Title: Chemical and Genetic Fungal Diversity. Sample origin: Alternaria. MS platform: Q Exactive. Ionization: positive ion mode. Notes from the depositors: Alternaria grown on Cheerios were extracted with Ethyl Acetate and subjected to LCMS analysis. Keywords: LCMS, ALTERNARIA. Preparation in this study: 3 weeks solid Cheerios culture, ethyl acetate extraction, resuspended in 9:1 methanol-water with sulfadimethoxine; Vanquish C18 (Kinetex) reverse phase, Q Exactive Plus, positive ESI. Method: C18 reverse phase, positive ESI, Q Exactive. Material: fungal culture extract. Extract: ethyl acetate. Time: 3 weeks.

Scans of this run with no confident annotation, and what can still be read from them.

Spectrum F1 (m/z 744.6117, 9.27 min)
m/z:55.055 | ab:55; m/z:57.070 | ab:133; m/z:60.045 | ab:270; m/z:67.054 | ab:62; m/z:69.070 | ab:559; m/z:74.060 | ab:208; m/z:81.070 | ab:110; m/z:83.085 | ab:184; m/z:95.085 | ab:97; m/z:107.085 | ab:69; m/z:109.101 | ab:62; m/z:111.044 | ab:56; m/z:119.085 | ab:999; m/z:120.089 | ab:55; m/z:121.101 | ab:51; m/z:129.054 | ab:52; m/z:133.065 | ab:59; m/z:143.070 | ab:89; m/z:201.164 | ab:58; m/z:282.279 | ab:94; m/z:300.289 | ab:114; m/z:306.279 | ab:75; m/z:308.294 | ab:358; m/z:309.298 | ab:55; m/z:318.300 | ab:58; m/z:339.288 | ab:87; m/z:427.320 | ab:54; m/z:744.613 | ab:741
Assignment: Ranked ion formulas (unconfirmed): C46H82NO6+ (100% of fragment height). Under C46H82NO6+: main product ions: 427.320 C28H43O3+, 339.288 C21H39O3+, 318.300 C18H40NO3+, 308.294 C20H38NO+, 306.279 C20H36NO+, 300.289 C18H38NO2+, 282.279 C18H36NO+, 201.164 C15H21+, 143.070 C7H11O3+, 133.065 C9H9O+, 129.054 C6H9O3+, 119.085 C9H11+, 111.044 C6H7O2+, 109.101 C8H13+, 107.085 C8H11+, 95.085 C7H11+, 83.085 C6H11+, 81.070 C6H9+, 69.070 C5H9+, 67.054 C5H7+, 57.070 C4H9+, 55.055 C4H7+.

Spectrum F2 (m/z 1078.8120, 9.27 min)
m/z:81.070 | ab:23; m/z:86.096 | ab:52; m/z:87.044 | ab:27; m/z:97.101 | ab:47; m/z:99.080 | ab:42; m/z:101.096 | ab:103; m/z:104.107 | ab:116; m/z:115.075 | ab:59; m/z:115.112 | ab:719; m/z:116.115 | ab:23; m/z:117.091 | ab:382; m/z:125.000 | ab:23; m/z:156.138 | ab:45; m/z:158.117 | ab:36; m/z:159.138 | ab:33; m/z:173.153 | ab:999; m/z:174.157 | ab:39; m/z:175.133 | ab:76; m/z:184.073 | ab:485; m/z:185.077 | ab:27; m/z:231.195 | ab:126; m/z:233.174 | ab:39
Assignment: Small ions: 173.153 C10H21O2+, 117.091 C6H13O2+, 115.112 C7H15O+, 115.075 C6H11O2+, 104.107 C5H14NO+, 101.096 C6H13O+, 86.096 C5H12N+.

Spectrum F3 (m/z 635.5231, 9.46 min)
m/z:55.055 | ab:197 | annotation:C4H7+; m/z:57.070 | ab:256 | annotation:C4H9+; m/z:67.054 | ab:705 | annotation:C5H7+; m/z:69.070 | ab:388 | annotation:C5H9+; m/z:71.086 | ab:216 | annotation:C5H11+; m/z:79.054 | ab:237 | annotation:C6H7+; m/z:81.070 | ab:966 | annotation:C6H9+; m/z:83.085 | ab:363 | annotation:C6H11+; m/z:93.070 | ab:423 | annotation:C7H9+; m/z:95.085 | ab:958 | annotation:C7H11+; m/z:97.101 | ab:233 | annotation:C7H13+; m/z:107.085 | ab:409 | annotation:C8H11+; m/z:109.101 | ab:582 | annotation:C8H13+; m/z:119.085 | ab:194 | annotation:C9H11+; m/z:121.101 | ab:441; m/z:123.117 | ab:326; m/z:133.101 | ab:209 | annotation:C10H13+; m/z:135.117 | ab:431 | annotation:C10H15+; m/z:147.117 | ab:215 | annotation:C11H15+; m/z:149.132 | ab:342 | annotation:C11H17+; m/z:161.132 | ab:229 | annotation:C12H17+; m/z:163.148 | ab:206 | annotation:C12H19+; m/z:177.054 | ab:999 | annotation:C10H9O3+; m/z:243.210 | ab:272 | annotation:C18H27+; m/z:261.221 | ab:668 | annotation:C18H29O+; m/z:335.258 | ab:362 | annotation:C21H35O3+; m/z:339.289 | ab:670 | annotation:C21H39O3+; m/z:597.447 | ab:263
Assignment: Best ion formula, uncertain: C39H71O6+.

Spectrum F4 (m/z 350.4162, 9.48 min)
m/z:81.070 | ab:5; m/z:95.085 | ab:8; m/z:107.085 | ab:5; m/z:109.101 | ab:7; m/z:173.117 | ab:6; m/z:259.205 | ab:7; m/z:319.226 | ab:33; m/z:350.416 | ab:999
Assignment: Small ions: 109.101 C8H13+, 107.085 C8H11+, 95.085 C7H11+, 81.070 C6H9+.

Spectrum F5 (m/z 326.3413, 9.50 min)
m/z:55.054 | ab:11 | annotation:C4H7+; m/z:57.070 | ab:30 | annotation:C4H9+; m/z:60.081 | ab:12 | annotation:C3H10N+; m/z:62.060 | ab:155 | annotation:C2H8NO+; m/z:67.054 | ab:10 | annotation:C5H7+; m/z:69.070 | ab:20 | annotation:C5H9+; m/z:71.086 | ab:19 | annotation:C5H11+; m/z:81.070 | ab:20 | annotation:C6H9+; m/z:83.086 | ab:18 | annotation:C6H11+; m/z:88.076 | ab:48 | annotation:C4H10NO+; m/z:95.085 | ab:18 | annotation:C7H11+; m/z:97.101 | ab:13 | annotation:C7H13+; m/z:102.091 | ab:28 | annotation:C5H12NO+; m/z:109.101 | ab:10 | annotation:C8H13+; m/z:116.107 | ab:12 | annotation:C6H14NO+; m/z:116.971 | ab:11; m/z:233.900 | ab:41; m/z:238.879 | ab:13; m/z:243.884 | ab:15; m/z:256.916 | ab:14; m/z:261.894 | ab:58; m/z:262.896 | ab:10; m/z:279.905 | ab:10; m/z:284.294 | ab:52 | annotation:C18H38NO+; m/z:284.911 | ab:51; m/z:285.297 | ab:15; m/z:285.911 | ab:11; m/z:326.341 | ab:999 | annotation:C21H44NO+ (precursor)
Assignment: Likely formula C21H43NO ([M+H]+, ion C21H44NO+).

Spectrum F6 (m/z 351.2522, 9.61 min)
m/z:69.071 | ab:146; m/z:81.071 | ab:60; m/z:83.087 | ab:36; m/z:93.071 | ab:85; m/z:95.087 | ab:108; m/z:97.102 | ab:36; m/z:101.096 | ab:100 | annotation:C6H13O+; m/z:107.085 | ab:89 | annotation:C8H11+; m/z:109.101 | ab:64 | annotation:C8H13+; m/z:119.086 | ab:43 | annotation:C9H11+; m/z:121.101 | ab:53; m/z:123.080 | ab:56 | annotation:C8H11O+; m/z:135.080 | ab:106 | annotation:C9H11O+; m/z:135.117 | ab:36; m/z:137.096 | ab:47 | annotation:C9H13O+; m/z:149.132 | ab:68 | annotation:C11H17+; m/z:159.103 | ab:34; m/z:165.091 | ab:56 | annotation:C10H13O2+; m/z:173.118 | ab:44; m/z:177.127 | ab:126 | annotation:C12H17O+; m/z:179.143 | ab:43 | annotation:C12H19O+; m/z:181.159 | ab:74 | annotation:C12H21O+; m/z:191.143 | ab:47 | annotation:C13H19O+; m/z:209.153 | ab:143 | annotation:C13H21O2+; m/z:263.164 | ab:80 | annotation:C16H23O3+; m/z:319.226 | ab:999 | annotation:C20H31O3+; m/z:320.229 | ab:116; m/z:351.252 | ab:209 | annotation:C21H35O4+ (precursor)
Assignment: Likely formula C21H34O4 ([M+H]+, ion C21H35O4+).

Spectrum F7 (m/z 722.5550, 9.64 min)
m/z:69.070 | ab:29; m/z:81.070 | ab:22; m/z:95.085 | ab:41 | annotation:C7H11+; m/z:109.101 | ab:28; m/z:119.085 | ab:59 | annotation:C9H11+; m/z:135.080 | ab:27; m/z:137.096 | ab:23; m/z:173.117 | ab:55 | annotation:C9H17O3+; m/z:177.127 | ab:76 | annotation:C12H17O+; m/z:262.253 | ab:35; m/z:263.164 | ab:34; m/z:319.226 | ab:999 | annotation:C20H31O3+; m/z:320.230 | ab:124; m/z:337.273 | ab:31; m/z:351.252 | ab:241 | annotation:C21H35O4+; m/z:352.256 | ab:37
Assignment: The ion is C42H76NO8+. Class: Sphingolipids. This scan alone may not settle the call.

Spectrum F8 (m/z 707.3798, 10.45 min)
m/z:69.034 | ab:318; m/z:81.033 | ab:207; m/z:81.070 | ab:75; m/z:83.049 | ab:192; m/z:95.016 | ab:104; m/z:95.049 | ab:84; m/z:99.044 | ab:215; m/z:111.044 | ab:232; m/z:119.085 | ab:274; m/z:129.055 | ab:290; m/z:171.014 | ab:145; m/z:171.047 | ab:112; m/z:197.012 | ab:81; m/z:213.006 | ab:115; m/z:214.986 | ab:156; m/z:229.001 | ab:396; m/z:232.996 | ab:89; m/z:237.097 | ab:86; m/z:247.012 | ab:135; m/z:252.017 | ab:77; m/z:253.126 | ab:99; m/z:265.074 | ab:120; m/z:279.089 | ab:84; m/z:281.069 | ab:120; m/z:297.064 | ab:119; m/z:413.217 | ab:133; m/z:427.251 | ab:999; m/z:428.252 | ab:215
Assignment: Small ions: 129.055 C6H9O3+, 119.085 C9H11+, 111.044 C6H7O2+, 99.044 C5H7O2+, 95.049 C6H7O+, 83.049 C5H7O+, 81.070 C6H9+, 81.033 C5H5O+, 69.034 C4H5O+. Ranked ion formulas (unconfirmed): C38H59O10S+ (95% of fragment height).

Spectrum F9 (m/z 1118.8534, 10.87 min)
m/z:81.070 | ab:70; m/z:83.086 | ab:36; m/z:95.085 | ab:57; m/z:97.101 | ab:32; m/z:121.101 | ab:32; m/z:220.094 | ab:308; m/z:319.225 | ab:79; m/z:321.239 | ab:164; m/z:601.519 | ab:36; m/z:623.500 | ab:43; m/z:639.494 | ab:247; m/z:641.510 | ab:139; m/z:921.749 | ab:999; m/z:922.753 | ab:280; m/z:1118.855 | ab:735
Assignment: Small ions: 95.085 C7H11+, 81.070 C6H9+.

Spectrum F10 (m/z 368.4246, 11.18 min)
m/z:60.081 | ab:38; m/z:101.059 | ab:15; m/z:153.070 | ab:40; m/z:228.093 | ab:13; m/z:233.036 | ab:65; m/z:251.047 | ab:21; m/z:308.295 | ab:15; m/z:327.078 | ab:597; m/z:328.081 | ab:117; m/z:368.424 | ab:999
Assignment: Best ion formula, uncertain: C25H54N+.

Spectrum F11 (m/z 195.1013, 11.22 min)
m/z:57.070 | ab:63 | annotation:C4H9+; m/z:81.070 | ab:349 | annotation:C6H9+; m/z:83.013 | ab:85 | annotation:C4H3O2+; m/z:86.096 | ab:67; m/z:97.028 | ab:122 | annotation:C5H5O2+; m/z:100.039 | ab:103; m/z:105.070 | ab:72 | annotation:C8H9+; m/z:109.065 | ab:383 | annotation:C7H9O+; m/z:111.080 | ab:160 | annotation:C7H11O+; m/z:115.039 | ab:197 | annotation:C5H7O3+; m/z:124.039 | ab:64; m/z:125.023 | ab:497 | annotation:C6H5O3+; m/z:125.060 | ab:320 | annotation:C7H9O2+; m/z:133.065 | ab:120 | annotation:C9H9O+; m/z:135.080 | ab:104 | annotation:C9H11O+; m/z:137.060 | ab:999 | annotation:C8H9O2+; m/z:138.091 | ab:78; m/z:139.039 | ab:376 | annotation:C7H7O3+; m/z:139.075 | ab:257 | annotation:C8H11O2+; m/z:142.050 | ab:474; m/z:143.034 | ab:65; m/z:151.075 | ab:118 | annotation:C9H11O2+; m/z:153.091 | ab:993 | annotation:C9H13O2+; m/z:156.102 | ab:138; m/z:171.101 | ab:86; m/z:178.086 | ab:78; m/z:180.102 | ab:304; m/z:181.086 | ab:489 | annotation:C10H13O3+
Assignment: Likely formula C11H14O3 ([M+H]+, ion C11H15O3+).

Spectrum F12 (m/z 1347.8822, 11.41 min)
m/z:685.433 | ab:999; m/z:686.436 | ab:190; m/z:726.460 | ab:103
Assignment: Best ion formula, uncertain: C84H126NaO8P2+. Another ion of the same compound would help confirm this. Some main peaks are unassigned, so the spectrum may be mixed.

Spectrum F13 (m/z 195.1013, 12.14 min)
m/z:81.070 | ab:324 | annotation:C6H9+; m/z:83.013 | ab:73 | annotation:C4H3O2+; m/z:95.085 | ab:57 | annotation:C7H11+; m/z:97.028 | ab:111 | annotation:C5H5O2+; m/z:100.039 | ab:98; m/z:105.070 | ab:63 | annotation:C8H9+; m/z:109.065 | ab:396 | annotation:C7H9O+; m/z:111.080 | ab:140 | annotation:C7H11O+; m/z:115.039 | ab:166 | annotation:C5H7O3+; m/z:115.964 | ab:736; m/z:125.023 | ab:476 | annotation:C6H5O3+; m/z:125.060 | ab:332 | annotation:C7H9O2+; m/z:133.065 | ab:108 | annotation:C9H9O+; m/z:133.974 | ab:273; m/z:135.080 | ab:91 | annotation:C9H11O+; m/z:137.060 | ab:972 | annotation:C8H9O2+; m/z:138.091 | ab:71; m/z:139.039 | ab:355 | annotation:C7H7O3+; m/z:139.075 | ab:237 | annotation:C8H11O2+; m/z:142.050 | ab:437; m/z:151.075 | ab:109 | annotation:C9H11O2+; m/z:153.091 | ab:999 | annotation:C9H13O2+; m/z:156.102 | ab:137; m/z:156.990 | ab:219; m/z:171.101 | ab:86; m/z:178.086 | ab:91; m/z:180.102 | ab:296; m/z:181.086 | ab:514 | annotation:C10H13O3+
Assignment: Likely formula C11H14O3 ([M+H]+, ion C11H15O3+).
